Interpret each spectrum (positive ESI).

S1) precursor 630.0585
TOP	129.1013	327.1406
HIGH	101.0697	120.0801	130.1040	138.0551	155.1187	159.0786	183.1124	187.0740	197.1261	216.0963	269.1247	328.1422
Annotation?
Fragments with one fitting formula: 138.0551 C7H8NO2+, 120.0801 C8H10N+, 101.0697 C4H9N2O+. Possible markers: 120.0801 (phenylalanine immonium). Eluted at 268 s.

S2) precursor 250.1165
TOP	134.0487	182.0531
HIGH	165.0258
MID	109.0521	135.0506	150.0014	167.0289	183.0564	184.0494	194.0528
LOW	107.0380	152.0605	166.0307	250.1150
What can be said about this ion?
Precursor loses C4H8 to 194.0528, C5H8 to 182.0531. Eluted at 269 s.

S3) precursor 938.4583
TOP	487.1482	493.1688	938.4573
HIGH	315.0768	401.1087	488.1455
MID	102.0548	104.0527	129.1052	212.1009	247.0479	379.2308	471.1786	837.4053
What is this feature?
Fragments with one fitting formula: 102.0548 C4H8NO2+. Eluted at 275 s.

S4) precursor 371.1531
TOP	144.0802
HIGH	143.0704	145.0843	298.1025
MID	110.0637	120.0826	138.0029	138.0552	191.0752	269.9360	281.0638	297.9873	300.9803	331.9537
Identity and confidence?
Fragments with one fitting formula: 144.0802 C10H10N+, 143.0704 C7H11O3+, 138.0552 C7H8NO2+. Eluted at 278 s.

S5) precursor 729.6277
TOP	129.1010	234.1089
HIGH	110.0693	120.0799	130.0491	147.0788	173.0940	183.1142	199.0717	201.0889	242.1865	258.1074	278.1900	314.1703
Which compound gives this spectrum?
Fragments with one fitting formula: 130.0491 C5H8NO3+, 120.0799 C8H10N+. Possible markers: 120.0799 (phenylalanine immonium). Eluted at 279 s.

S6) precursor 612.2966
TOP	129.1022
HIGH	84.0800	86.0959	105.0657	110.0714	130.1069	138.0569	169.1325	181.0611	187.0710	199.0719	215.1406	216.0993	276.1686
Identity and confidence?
Fragments with one fitting formula: 129.1022 C6H13N2O+, 86.0959 C5H12N+, 84.0800 C5H10N+. Possible markers: 86.0959 (leucine or isoleucine immonium), 84.0800 (lysine or pipecolate immonium). Eluted at 280 s.

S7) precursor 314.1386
TOP	120.0804 [C8H10N+]
HIGH	103.0532 [C8H7+]	104.0613 [C8H8+•]	121.0800
MID	82.0645 [C5H8N+]	144.0808 [C10H10N+]	146.0659	155.1264	156.0761	181.1044	197.0787	268.1404	283.1402	298.0501
Annotation?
C18H20NO4+; most likely C18H19NO4 as [M+H]+. No structure assigned. Eluted at 281 s.

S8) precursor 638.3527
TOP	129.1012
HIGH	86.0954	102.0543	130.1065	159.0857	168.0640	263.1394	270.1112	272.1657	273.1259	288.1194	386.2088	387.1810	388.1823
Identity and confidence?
Fragments with one fitting formula: 102.0543 C4H8NO2+, 86.0954 C5H12N+. Possible markers: 86.0954 (leucine or isoleucine immonium). Eluted at 282 s.

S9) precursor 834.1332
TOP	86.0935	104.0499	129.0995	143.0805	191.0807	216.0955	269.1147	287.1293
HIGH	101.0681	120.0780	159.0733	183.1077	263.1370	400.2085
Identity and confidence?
Fragments with one fitting formula: 143.0805 C6H11N2O2+, 104.0499 C7H6N+. Eluted at 287 s.

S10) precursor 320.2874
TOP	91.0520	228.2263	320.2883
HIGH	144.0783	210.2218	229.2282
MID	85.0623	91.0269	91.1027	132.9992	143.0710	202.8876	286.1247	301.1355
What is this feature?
No confident match or formula. Eluted at 287 s.

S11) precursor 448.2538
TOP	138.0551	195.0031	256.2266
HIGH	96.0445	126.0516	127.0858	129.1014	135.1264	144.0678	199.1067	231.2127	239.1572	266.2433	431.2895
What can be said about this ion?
Fragments with one fitting formula: 138.0551 C7H8NO2+, 96.0445 C5H6NO+. Eluted at 293 s.

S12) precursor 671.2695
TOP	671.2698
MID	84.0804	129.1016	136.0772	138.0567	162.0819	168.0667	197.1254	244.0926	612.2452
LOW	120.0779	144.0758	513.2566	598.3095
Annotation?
Fragments with one fitting formula: 144.0758 C5H10N3O2+, 84.0804 C5H10N+. Possible markers: 84.0804 (lysine or pipecolate immonium). Eluted at 296 s.

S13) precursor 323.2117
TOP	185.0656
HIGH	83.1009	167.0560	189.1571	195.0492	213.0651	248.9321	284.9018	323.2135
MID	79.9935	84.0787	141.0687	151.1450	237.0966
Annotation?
Fragments with one fitting formula: 141.0687 C11H9+. Eluted at 297 s.

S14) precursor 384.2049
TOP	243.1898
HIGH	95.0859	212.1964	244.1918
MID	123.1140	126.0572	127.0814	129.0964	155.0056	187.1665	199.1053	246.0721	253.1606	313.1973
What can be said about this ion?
Fragments with one fitting formula: 95.0859 C7H11+. Eluted at 298 s.

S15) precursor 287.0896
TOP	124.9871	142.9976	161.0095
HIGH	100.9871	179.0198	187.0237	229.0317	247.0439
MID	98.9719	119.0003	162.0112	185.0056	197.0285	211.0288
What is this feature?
Fragments with one fitting formula: 142.9976 C5H3O5+. Eluted at 299 s.

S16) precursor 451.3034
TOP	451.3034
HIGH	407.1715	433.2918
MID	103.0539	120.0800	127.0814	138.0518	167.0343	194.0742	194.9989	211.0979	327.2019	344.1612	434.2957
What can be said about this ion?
Precursor loses H2O to 433.2918. Fragments with one fitting formula: 120.0800 C8H10N+, 103.0539 C8H7+. Possible markers: 120.0800 (phenylalanine immonium). Eluted at 300 s.

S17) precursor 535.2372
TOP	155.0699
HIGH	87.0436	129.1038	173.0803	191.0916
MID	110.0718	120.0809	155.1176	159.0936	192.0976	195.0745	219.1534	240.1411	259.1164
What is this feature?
Fragments with one fitting formula: 120.0809 C8H10N+, 87.0436 C4H7O2+. Eluted at 301 s.

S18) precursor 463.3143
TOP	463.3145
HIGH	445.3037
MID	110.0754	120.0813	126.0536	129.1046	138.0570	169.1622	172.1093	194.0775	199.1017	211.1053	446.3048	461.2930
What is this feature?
Precursor loses H2O to 445.3037. Fragments with one fitting formula: 120.0813 C8H10N+. Eluted at 303 s.

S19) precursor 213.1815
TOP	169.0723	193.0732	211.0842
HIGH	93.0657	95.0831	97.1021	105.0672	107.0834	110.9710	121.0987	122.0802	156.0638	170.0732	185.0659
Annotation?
Unknown. Eluted at 309 s.

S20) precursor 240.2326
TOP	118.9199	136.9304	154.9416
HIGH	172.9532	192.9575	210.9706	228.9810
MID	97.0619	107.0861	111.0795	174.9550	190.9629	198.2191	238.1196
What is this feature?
Unassigned. Eluted at 315 s.

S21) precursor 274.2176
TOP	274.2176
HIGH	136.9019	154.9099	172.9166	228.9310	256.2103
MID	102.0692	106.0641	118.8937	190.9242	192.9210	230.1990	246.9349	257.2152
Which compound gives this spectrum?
Unknown. Eluted at 320 s.

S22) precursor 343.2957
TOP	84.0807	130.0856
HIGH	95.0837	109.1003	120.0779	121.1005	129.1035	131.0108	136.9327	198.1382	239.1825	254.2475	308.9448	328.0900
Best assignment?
Ion formula C19H39N2O3+; adduct and structure open. Eluted at 324 s.

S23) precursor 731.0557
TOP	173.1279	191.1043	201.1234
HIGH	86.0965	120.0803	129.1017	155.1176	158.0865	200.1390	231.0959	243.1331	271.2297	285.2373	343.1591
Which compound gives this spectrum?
Fragments with one fitting formula: 120.0803 C8H10N+, 86.0965 C5H12N+. Possible markers: 120.0803 (phenylalanine immonium), 86.0965 (leucine or isoleucine immonium). Eluted at 325 s.

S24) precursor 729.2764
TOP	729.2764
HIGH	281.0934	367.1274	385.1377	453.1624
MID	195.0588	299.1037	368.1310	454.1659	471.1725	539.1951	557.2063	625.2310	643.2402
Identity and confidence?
Candidate ion formulas, none certain: C38H41N4O11+, score 0.09. Eluted at 340 s.

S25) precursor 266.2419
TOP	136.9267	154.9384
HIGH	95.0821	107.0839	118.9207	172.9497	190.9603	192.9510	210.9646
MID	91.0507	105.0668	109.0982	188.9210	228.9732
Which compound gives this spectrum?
No annotation. Eluted at 341 s.

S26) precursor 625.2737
TOP	299.2582 [C18H35O3+]
HIGH	155.0105 [C3H8O5P+]	300.2610
MID	622.0273	623.0310
LOW	98.9837	173.0203	211.0363	229.0473	234.9765	247.0576	291.0024	435.2491	540.0060
What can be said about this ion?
C24H51O14P2+; most likely C24H50O14P2 as [M+H]+. No structure assigned. Eluted at 343 s.
Candidates for C24H50O14P2 [M+H]+, with the chance of each: CCC(C)CCCCCCCCCCC(=O)OCC(O)COP(=O)(O)OCC(O)COP(=O)(O)OCC(O)CO (in silico) 9% | CCCCCCCCCCCCCCC(=O)OCC(O)COP(=O)(O)OCC(O)COP(=O)(O)OCC(O)CO (in silico) 5% | CC(C)CCCCCCCCCCCC(=O)OCC(O)COP(=O)(O)OCC(O)COP(=O)(O)OCC(O)CO (in silico) 4% | none of these 82%

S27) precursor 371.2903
TOP	112.0754 [C6H10NO+]
HIGH	189.1240 [C8H17N2O3+]
MID	113.0804	126.0909 [C7H12NO+]	129.1021 [C6H13N2O+]	130.0868 [C6H12NO2+]	154.0872	172.0970 [C8H14NO3+]	190.1252
LOW	84.0801	109.1030	153.1021	183.1780	312.2550
Identity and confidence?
Ion formula probably C20H39N2O4+. Eluted at 344 s.

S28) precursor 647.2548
TOP	299.2582 [C18H35O3+]	349.0052	647.2548 [precursor]
HIGH	176.9915 [C3H7NaO5P+]	195.0026 [C3H9NaO6P+]	256.9584 [C3H8NaO8P2+]	269.0404	300.2606	330.9946	493.2521
MID	251.0283 [C6H13NaO7P+]	350.0060	401.2057 [C18H35NaO6P+]	423.0411 [C9H22NaO13P2+]
Identity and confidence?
C24H50NaO14P2+; most likely C24H50O14P2 as [M+Na]+. No structure assigned. Eluted at 345 s.
Candidates for C24H50O14P2 [M+Na]+, with the chance of each: CCC(C)CCCCCCCCCCC(=O)OCC(O)COP(=O)(O)OCC(O)COP(=O)(O)OCC(O)CO (in silico) 7% | CCCCCCCCCCCCCCC(=O)OCC(O)COP(=O)(O)OCC(O)COP(=O)(O)OCC(O)CO (in silico) 3% | none of these 90%

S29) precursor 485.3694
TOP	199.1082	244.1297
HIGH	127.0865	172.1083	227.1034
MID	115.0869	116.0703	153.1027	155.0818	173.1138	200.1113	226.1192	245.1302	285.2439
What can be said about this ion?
Candidate ion formulas, none certain: C25H49N4O5+, score 0.53. If right, neutral C25H48N4O5, [M+H]+. Under C25H49N4O5+: main product ions: 227.1034 C10H15N2O4+, 199.1082 C9H15N2O3+, 172.1083 C7H14N3O2+, 155.0818 C7H11N2O2+, 153.1027 C8H13N2O+, 127.0865 C6H11N2O+, 116.0703 C5H10NO2+, 115.0869 C5H11N2O+. Eluted at 349 s.

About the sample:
The study covers: Staphylococcus aureus, Staphylococcus haemolyticus, Acinetobacter pittii, Pantoea conspicua
MS platform: maXis
Sample metadata: method: C18 reversed phase, positive mode, maXis Impact; extract: 50% methanol; material: bacterial isolate extract
Title: Metabolome vs Metagenome Project
